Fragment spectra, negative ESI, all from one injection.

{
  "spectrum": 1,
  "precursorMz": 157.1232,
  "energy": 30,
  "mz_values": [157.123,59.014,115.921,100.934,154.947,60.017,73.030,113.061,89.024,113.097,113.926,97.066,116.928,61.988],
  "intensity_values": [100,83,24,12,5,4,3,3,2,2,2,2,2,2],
  "label": ["C9H17O2- precursor","C2H3O2- (loss of C7H14)","","","","","","","","","","","",""]
}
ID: C9H17O2-; most likely C9H18O2 as [M-H]-. No structure assigned. Retention time: 58 s.

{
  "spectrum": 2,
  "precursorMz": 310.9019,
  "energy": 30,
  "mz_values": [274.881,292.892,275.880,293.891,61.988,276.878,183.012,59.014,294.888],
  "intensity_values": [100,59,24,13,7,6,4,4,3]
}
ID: Likely inorganic or metal-containing ion. Retention time: 58 s.

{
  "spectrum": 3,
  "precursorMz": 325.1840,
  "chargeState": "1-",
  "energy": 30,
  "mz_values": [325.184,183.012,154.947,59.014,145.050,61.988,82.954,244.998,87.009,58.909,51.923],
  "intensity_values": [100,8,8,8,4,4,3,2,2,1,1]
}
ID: Ion formula probably C18H29O3S-. Retention time: 59 s.

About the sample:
Species: Homo sapiens
Acquired on: Thermo Q Exactive Orbitrap
This injection: material: blood serum; clinical group: healthy control; sample source: Blood serum; treatment: C; chromatography: Reversed phase; ACQUITY UPLC BEH C18 (50 x 2.1 mm, 1.7 µm)
Title: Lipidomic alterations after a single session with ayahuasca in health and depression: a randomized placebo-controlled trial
